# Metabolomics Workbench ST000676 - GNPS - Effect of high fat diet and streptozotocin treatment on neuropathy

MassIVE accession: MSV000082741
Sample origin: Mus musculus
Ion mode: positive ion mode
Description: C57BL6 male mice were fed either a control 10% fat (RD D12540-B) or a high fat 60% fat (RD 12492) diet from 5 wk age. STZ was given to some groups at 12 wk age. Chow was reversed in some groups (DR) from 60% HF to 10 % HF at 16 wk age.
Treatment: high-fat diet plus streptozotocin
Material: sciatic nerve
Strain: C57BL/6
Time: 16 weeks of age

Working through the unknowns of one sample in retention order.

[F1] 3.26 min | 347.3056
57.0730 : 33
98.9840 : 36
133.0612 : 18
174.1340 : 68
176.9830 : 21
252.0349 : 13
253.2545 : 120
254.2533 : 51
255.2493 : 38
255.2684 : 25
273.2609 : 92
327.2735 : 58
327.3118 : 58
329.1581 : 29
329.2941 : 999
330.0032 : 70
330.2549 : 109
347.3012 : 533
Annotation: Ranked ion formulas (unconfirmed): C22H39N2O+, score 0.89. If right, neutral C22H38N2O, [M+H]+. Precursor loses H2O to 329.2941.

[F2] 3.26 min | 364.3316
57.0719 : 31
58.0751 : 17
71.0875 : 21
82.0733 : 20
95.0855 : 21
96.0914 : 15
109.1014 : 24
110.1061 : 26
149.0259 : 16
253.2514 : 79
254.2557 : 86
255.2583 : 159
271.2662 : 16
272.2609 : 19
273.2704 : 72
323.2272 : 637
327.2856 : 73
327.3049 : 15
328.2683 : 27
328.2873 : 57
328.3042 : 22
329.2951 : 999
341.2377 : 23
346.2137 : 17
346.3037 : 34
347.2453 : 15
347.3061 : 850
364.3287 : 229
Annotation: Ion formula probably C22H42N3O+. Another ion of the same compound would help confirm this. (p = 0.78).
Peak formulas, by exact mass: 253.2514 = C17H33O+; 329.2951 = C22H37N2+ loss of H2O + NH3; 347.3061 = C22H39N2O+ loss of NH3; 364.3287 = C22H42N3O+ (precursor)

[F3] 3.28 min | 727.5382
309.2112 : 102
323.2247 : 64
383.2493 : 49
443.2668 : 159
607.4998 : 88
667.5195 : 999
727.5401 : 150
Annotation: Ranked ion formulas (unconfirmed): C38H81O8P2+, score 0.11. Precursor loses C2H4O2 to 667.5195.

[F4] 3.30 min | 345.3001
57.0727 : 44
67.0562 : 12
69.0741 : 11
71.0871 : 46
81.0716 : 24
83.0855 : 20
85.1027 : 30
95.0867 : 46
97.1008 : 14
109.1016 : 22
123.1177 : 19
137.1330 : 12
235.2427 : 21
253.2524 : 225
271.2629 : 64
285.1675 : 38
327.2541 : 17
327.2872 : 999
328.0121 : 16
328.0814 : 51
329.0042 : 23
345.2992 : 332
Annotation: Tentatively the lipid MG 17:0 (C20H40O4, [M+H]+). (p = 0.62).
Peak formulas, by exact mass: 253.2524 = C17H33O+ loss of C3H8O3; 271.2629 = C17H35O2+ loss of C3H6O2; 327.2872 = C20H39O3+ loss of H2O; 345.2992 = C20H41O4+ (precursor)

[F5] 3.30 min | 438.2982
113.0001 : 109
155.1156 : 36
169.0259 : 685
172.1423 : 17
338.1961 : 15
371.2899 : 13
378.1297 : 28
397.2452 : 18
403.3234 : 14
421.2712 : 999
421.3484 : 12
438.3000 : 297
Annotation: Ranked ion formulas (unconfirmed): C26H41NNaO3+, score 0.11. Precursor loses NH3 to 421.2712.

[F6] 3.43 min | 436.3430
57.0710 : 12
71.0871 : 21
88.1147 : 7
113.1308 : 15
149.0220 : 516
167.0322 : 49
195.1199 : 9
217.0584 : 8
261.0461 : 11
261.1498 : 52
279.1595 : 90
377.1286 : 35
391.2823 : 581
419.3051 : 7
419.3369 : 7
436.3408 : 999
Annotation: Ion formula probably C26H46NO4+. Class: Benzene and substituted derivatives. This scan alone may not settle the call. (p = 0.82).
Candidates for C26H42O4 [M+NH4]+, with the chance of each: 28% Diisononyl phthalate, CC(C)CCCCCCOC(=O)c1ccccc1C(=O)OCCCCCCC(C)C; 7% Dinonyl phthalate, CCCCCCCCCOC(=O)c1ccccc1C(=O)OCCCCCCCCC; 7% 2-octadecoxycarbonylbenzoic acid, CCCCCCCCCCCCCCCCCCOC(=O)c1ccccc1C(=O)O; 5% Octyl decyl phthalate, CCCCCCCCCCOC(=O)c1ccccc1C(=O)OCCCCCCCC; 53% not listed
Peak formulas, by exact mass: 279.1595 = C16H23O4+; 391.2823 = C24H39O4+ loss of C2H7N; 436.3408 = C26H46NO4+ (precursor)

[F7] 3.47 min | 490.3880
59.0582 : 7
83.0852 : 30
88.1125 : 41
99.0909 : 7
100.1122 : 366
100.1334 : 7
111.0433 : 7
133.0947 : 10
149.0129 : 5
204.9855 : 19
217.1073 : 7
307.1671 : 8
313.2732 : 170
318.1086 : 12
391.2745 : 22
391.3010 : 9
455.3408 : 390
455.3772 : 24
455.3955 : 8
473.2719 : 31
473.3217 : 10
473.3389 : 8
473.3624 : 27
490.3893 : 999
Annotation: C30H52NO4+; most likely C30H51NO4 as [M+H]+. No structure assigned. (p = 0.72).
Peak formulas, by exact mass: 83.0852 = C6H11+; 88.1125 = C5H14N+; 100.1122 = C6H14N+; 313.2732 = C19H37O3+; 473.3624 = C30H49O4+ loss of NH3; 490.3893 = C30H52NO4+ (precursor)

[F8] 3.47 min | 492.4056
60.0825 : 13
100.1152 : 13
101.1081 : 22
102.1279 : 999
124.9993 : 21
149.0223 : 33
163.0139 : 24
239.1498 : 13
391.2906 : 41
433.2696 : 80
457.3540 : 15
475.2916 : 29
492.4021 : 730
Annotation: Ion formula probably C30H54NO4+. (p = 0.81)

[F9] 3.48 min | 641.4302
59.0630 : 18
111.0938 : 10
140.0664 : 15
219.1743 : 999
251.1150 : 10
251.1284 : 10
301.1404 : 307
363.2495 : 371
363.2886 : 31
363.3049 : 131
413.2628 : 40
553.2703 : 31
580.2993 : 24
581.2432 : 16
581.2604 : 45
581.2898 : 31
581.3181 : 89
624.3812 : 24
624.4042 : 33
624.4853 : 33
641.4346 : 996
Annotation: Ranked ion formulas (unconfirmed): C33H61N4O6S+, score 0.11.

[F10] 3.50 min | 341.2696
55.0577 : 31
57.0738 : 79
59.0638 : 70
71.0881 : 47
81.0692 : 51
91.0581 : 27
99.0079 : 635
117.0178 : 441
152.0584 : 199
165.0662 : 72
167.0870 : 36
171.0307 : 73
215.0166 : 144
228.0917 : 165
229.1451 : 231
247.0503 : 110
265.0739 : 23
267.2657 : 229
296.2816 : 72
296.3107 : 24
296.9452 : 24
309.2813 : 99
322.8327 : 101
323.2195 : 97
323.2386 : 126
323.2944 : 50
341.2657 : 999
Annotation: The ion is C20H37O4+. This scan alone may not settle the call.

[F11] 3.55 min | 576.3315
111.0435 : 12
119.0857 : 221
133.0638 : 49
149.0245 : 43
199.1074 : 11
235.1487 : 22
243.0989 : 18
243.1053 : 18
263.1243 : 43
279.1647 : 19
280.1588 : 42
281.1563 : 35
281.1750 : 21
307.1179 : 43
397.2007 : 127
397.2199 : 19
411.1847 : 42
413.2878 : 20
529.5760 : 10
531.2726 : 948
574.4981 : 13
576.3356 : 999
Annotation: Precursor loses C2H7N to 531.2726. Small ions: 119.0857 C9H11+.

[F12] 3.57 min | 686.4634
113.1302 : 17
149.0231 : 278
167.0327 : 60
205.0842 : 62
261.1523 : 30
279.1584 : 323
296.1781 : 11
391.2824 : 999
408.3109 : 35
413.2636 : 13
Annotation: Ion formula probably C40H64NO8+. Another ion of the same compound would help confirm this. (p = 0.71).
Peak formulas, by exact mass: 149.0231 = C8H5O3+; 167.0327 = C8H7O4+; 279.1584 = C16H23O4+; 391.2824 = C24H39O4+

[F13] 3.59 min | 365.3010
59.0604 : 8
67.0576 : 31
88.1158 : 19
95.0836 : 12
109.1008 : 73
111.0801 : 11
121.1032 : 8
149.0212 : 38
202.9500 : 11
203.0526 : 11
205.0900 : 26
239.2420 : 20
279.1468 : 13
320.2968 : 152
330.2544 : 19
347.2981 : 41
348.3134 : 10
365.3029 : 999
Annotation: Ion formula probably C21H42NaO3+. Another ion of the same compound would help confirm this.

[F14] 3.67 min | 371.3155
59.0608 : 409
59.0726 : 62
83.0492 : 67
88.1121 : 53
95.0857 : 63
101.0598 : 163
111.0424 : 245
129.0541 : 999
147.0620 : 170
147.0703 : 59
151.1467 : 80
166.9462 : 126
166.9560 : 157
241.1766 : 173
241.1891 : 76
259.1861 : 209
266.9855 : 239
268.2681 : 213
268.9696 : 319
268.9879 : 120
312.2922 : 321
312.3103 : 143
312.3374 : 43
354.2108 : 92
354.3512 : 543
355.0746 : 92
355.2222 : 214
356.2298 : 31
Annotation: Small ions: 101.0598 C5H9O2+, 95.0857 C7H11+, 88.1121 C5H14N+, 59.0608 C2H7N2+.

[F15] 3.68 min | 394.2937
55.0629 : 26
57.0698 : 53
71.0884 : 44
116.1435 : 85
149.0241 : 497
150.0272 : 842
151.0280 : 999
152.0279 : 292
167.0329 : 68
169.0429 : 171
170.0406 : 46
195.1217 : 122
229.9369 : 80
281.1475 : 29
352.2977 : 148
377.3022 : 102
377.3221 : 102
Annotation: Small ions: 116.1435 C7H18N+, 57.0698 C4H9+.

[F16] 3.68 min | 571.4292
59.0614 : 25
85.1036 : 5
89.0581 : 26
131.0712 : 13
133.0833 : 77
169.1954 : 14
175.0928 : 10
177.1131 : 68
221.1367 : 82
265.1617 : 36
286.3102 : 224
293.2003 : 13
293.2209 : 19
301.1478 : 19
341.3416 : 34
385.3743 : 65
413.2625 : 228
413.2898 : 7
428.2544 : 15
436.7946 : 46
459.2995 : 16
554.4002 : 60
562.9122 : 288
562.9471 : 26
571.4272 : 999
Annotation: Precursor loses NH3 to 554.4002. Small ions: 59.0614 C2H7N2+.

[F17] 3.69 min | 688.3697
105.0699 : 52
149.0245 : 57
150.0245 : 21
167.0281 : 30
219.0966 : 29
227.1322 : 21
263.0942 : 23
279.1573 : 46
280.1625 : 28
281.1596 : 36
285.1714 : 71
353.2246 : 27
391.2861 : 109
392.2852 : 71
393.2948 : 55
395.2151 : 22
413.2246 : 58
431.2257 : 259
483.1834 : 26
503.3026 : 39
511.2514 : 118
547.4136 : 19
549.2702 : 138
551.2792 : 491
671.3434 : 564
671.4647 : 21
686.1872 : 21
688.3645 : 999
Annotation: Precursor loses NH3 to 671.3434. Small ions: 105.0699 C8H9+.

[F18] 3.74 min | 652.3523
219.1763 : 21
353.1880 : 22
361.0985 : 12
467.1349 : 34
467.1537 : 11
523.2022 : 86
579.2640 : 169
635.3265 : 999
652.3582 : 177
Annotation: Ion formula probably C34H56NO7P2+. (p = 0.57).
Peak formulas, by exact mass: 523.2022 = C26H37O7P2+; 579.2640 = C30H45O7P2+ loss of C4H11N; 635.3265 = C34H53O7P2+ loss of NH3; 652.3582 = C34H56NO7P2+ (precursor)

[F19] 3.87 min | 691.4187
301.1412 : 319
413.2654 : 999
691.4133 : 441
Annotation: The ion is C40H60NaO8+. This scan alone may not settle the call. (p = 0.92)
